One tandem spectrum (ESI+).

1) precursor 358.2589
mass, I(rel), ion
81.070, 21, C6H9+
98.096, 10, C6H12N+
99.080, 8, C6H11O+
100.039, 12, C4H6NO2+
111.117, 8, C8H15+
114.091, 5, C6H12NO+
115.039, 13, C5H7O3+
116.107, 4, 
182.118, 10, C10H16NO2+ (C9H20O3 lost)
198.112, 100, C10H16NO3+ (C9H20O2 lost)
212.128, 4, C11H18NO3+ (C8H18O2 lost)
214.144, 10, C11H20NO3+ (C8H16O2 lost)
230.139, 37, C11H20NO4+ (C8H16O lost)
269.248, 5, C17H33O2+ (C2H3NO3 lost)
286.202, 4, 
297.298, 4, 
326.233, 6, C18H32NO4+ (CH4O lost)
358.258, 5, precursor
ID: Tentative composition C19H36NO5+. Retention time: 9.9 min.

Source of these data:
Source given for the study: environmental samples
MS platform: Q Exactive
Study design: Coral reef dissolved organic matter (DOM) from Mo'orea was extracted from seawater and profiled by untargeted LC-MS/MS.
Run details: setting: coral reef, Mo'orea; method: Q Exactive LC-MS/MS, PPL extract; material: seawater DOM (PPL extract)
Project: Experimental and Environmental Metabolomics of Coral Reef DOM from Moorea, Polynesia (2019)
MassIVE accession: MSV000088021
